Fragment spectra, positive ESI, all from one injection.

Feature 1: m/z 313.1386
[313.1397,100] = precursor,[296.1199,8],[295.1314,11],[294.1352,10],[241.0803,4]
[227.1028,78] = C10H15N2O4+ loss of C4H6O2,[213.1237,16] = C10H17N2O3+,[197.1284,4] = C10H17N2O2+,[182.0812,4] = C9H12NO3+,[167.0652,8]
[166.0866,4] = C9H12NO2+,[156.0771,12],[152.0709,10] = C8H10NO2+,[141.0660,11] = C6H9N2O2+,[140.0707,4] = C7H10NO2+
[137.0459,10],[136.0757,4] = C8H10NO+,[130.0865,11] = C6H12NO2+,[128.0708,9] = C6H10NO2+,[120.0807,4] = C8H10N+
[116.0706,44] = C5H10NO2+,[114.0661,14],[114.0553,8] = C5H8NO2+,[111.0442,4] = C6H7O2+,[110.0715,19]
[98.0966,4] = C6H12N+,[98.0599,6] = C5H8NO+,[87.0441,18] = C4H7O2+,[86.0967,16] = C5H12N+,[86.0602,4] = C4H8NO+
[84.0810,47] = C5H10N+,[84.0444,14] = C4H6NO+,[81.0338,4] = C5H5O+,[72.0811,20] = C4H10N+,[70.0655,60] = C4H8N+
[69.0340,4] = C4H5O+
Interpretation: Tentative composition C14H21N2O6+. The call may need more than this one scan. Confidence 0.59. RT = 26 s

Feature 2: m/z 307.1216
[178.1230,3],[175.0228,4],[165.0854,4],[164.0820,100] = C8H10N3O+,[156.0769,5] = C6H10N3O2+
[152.0565,6],[147.1129,4] = C6H15N2O2+,[144.0477,35] = C6H10NOS+,[136.0621,4],[130.0864,9] = C6H12NO2+
[129.1023,9] = C6H13N2O+,[122.0713,44] = C6H8N3+,[116.0706,5] = C5H10NO2+,[114.0662,5] = C4H8N3O+,[111.0441,5] = C6H7O2+
[110.0712,4] = C5H8N3+,[104.0527,3],[97.0284,4],[86.0965,10] = C5H12N+,[84.0809,26] = C5H10N+
[74.0604,3],[72.0809,7] = C4H10N+,[70.0654,11] = C4H8N+
Interpretation: Ion C14H19N4O2S+, likely [M]+ of C14H19N4O2S; structure open. Confidence 0.86. RT = 26 s.
Candidates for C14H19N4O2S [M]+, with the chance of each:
  CC(=O)Nc1nc(C)ncc1C[n+]1csc(CCO)c1C (in silico), p=16%
  CC(=O)OCCc1sc[n+](Cc2cnc(C)nc2N)c1C, p=8%
  CC(=O)Nc1ccc(C[n+]2csc(CCO)c2C)c(N)n1, p=5%
  other, p=71%

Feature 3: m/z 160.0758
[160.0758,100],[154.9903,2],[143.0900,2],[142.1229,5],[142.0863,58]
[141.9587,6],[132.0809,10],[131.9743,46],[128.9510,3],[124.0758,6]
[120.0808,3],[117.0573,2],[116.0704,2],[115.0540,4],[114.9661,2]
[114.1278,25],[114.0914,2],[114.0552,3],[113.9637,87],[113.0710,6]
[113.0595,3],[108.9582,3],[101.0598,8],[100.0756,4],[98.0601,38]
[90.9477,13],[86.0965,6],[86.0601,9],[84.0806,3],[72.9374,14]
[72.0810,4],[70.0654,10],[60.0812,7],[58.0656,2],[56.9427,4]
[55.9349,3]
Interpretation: The ion is C10H10NO+. This scan alone may not settle the call. Some main peaks are unassigned, so the spectrum may be mixed. RT = 28 s

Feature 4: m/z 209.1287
[209.1282,100] = precursor,[192.1016,4] = C11H14NO2+ loss of NH3,[192.0652,8],[191.0807,6],[182.0810,13]
[181.0964,4] = C9H13N2O2+ loss of C2H4,[175.1188,3],[166.0860,4] = C9H12NO2+ loss of C2H5N,[165.1145,2],[164.1065,2]
[164.0823,3],[164.0706,12] = C9H10NO2+ loss of C2H7N,[163.0865,5] = C9H11N2O+ loss of C2H6O,[150.0913,2],[150.0551,7] = C8H8NO2+ loss of C3H9N
[148.1117,5] = C10H14N+ loss of CH3NO2,[144.0651,4],[137.1073,7] = C8H13N2+ loss of C3H4O2,[137.0455,13],[136.0757,5] = C8H10NO+ loss of C3H7NO
[132.0481,10],[130.0859,2],[129.1021,4] = C6H13N2O+ loss of C5H4O,[124.0754,4] = C7H10NO+ loss of C4H7NO,[123.0916,59] = C7H11N2+ loss of C4H6O2
[122.0598,2],[121.0648,28] = C8H9O+ loss of C3H8N2O,[114.0660,7],[87.0442,77] = C4H7O2+,[86.0966,10] = C5H12N+
[86.0600,2],[84.0810,12] = C5H10N+,[84.0444,5] = C4H6NO+,[72.0812,6] = C4H10N+,[70.0654,13] = C4H8N+
[56.0500,2]
Interpretation: Tentative composition C11H17N2O2+. Confidence 0.50. RT = 25 s

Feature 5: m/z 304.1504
[240.1348,6] = C11H18N3O3+ loss of CH2O2 + H2O,[201.1221,7],[187.0715,26] = C7H11N2O4+,[175.1203,4],[173.0931,5] = C7H13N2O3+
[173.0440,4] = C7H9O5+,[171.1127,18] = C8H15N2O2+,[159.0766,52] = C6H11N2O3+,[157.1337,21] = C8H17N2O+,[156.0771,11] = C6H10N3O2+
[147.1125,5] = C6H15N2O2+,[143.1180,100] = C7H15N2O+,[141.0663,14] = C6H9N2O2+,[136.0758,5] = C8H10NO+,[133.0611,15] = C4H9N2O3+
[130.0866,17] = C6H12NO2+,[129.1023,16] = C6H13N2O+,[128.0704,4] = C6H10NO2+,[124.0396,4] = C6H6NO2+,[120.0812,10] = C8H10N+
[118.0864,27] = C5H12NO2+,[116.0706,13] = C5H10NO2+,[114.0664,12] = C4H8N3O+,[114.0547,5] = C5H8NO2+,[110.0714,71] = C5H8N3+
[102.0551,4] = C4H8NO2+,[87.0551,5] = C3H7N2O+,[87.0439,4] = C4H7O2+,[86.0965,96] = C5H12N+,[86.0601,5] = C4H8NO+
[84.0809,47] = C5H10N+,[84.0446,17] = C4H6NO+,[75.0555,5] = C2H7N2O+,[74.0604,5] = C3H8NO+,[72.0811,76] = C4H10N+
[70.0656,32] = C4H8N+
Interpretation: Ion C12H22N3O6+, likely [M+H]+ of C12H21N3O6; structure open. Confidence 0.88. RT = 26 s

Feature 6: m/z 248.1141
[248.1138,21] = precursor,[231.0787,12],[230.1389,13],[230.1037,27],[206.0924,9]
[202.1438,10],[202.1090,24],[194.0812,5] = C10H12NO3+ loss of 3 H2O,[188.1288,16],[184.1334,13]
[184.0970,37] = C9H14NO3+ loss of CH2O2 + H2O,[184.0609,9] = C8H10NO4+ loss of C2H8O2,[162.1024,19],[160.0866,5],[156.1021,9] = C8H14NO2+ loss of C2H4O4
[148.0608,8] = C5H10NO4+,[130.0863,13] = C6H12NO2+,[130.0500,21] = C5H8NO3+,[129.1022,8],[120.0808,23] = C8H10N+
[118.0863,55] = C5H12NO2+,[116.0707,9] = C5H10NO2+,[114.0915,9] = C6H12NO+,[114.0375,17],[110.0715,11]
[102.0551,12] = C4H8NO2+,[98.0600,15] = C5H8NO+,[95.0602,12],[88.0395,5] = C3H6NO2+,[86.0965,55] = C5H12N+
[86.0601,12] = C4H8NO+,[85.0648,5] = C5H9O+,[84.0809,44] = C5H10N+,[84.0445,44] = C4H6NO+,[72.0811,100] = C4H10N+
[70.0654,84] = C4H8N+
Interpretation: Tentative composition C10H18NO6+. The call may need more than this one scan. Confidence 0.66. RT = 27 s.
Candidates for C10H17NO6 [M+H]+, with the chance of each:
  CCC(C)C(NC(=O)C(O)CC(=O)O)C(=O)O (in silico), p=10%
  CCC(C)C(NC(=O)CC(O)C(=O)O)C(=O)O, p=3%
  other, p=87%

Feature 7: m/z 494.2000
[329.1353,12] = C14H21N2O7+,[301.1391,18] = C13H21N2O6+,[291.1181,10] = C11H19N2O7+,[231.0803,4] = C17H11O+,[199.1082,7] = C9H15N2O3+
[186.0764,14] = C8H12NO4+,[168.0657,22] = C8H10NO3+,[148.0605,100] = C5H10NO4+,[144.0656,26] = C6H10NO3+,[139.0585,5]
[138.0551,98] = C7H8NO2+,[130.0500,18] = C5H8NO3+,[129.1020,2],[126.0549,38] = C6H8NO2+,[116.0707,19] = C5H10NO2+
[109.0286,2],[102.0550,13] = C4H8NO2+,[98.0600,6] = C5H8NO+,[96.0444,4] = C5H6NO+,[86.0965,3]
[84.0809,3],[84.0445,20] = C4H6NO+,[72.0811,4] = C4H10N+,[70.0655,4] = C4H8N+
Interpretation: Tentatively CC(=O)NC1C(O)OC(CO)C(O)C1OC(C)C(=O)NC(C)C(=O)NC(CCC(=O)O)C(=O)O or a related isomer (C19H31N3O12, [M+H]+). Confidence 0.59. RT = 25 s.
Candidates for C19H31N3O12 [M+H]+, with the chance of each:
  CC(=O)NC1C(O)OC(CO)C(O)C1OC(C)C(=O)NC(C)C(=O)NC(CCC(=O)O)C(=O)O, p=59%
  other, p=41%

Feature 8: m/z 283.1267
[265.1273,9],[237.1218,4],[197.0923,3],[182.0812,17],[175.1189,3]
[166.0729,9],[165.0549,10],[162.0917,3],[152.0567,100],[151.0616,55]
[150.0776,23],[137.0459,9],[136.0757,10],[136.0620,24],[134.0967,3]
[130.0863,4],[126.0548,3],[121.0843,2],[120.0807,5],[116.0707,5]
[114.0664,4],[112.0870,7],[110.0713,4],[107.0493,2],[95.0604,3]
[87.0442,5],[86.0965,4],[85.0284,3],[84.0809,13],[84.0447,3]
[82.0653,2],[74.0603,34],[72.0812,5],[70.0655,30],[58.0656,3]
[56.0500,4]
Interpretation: The ion is C13H19N2O5+. RT = 25 s
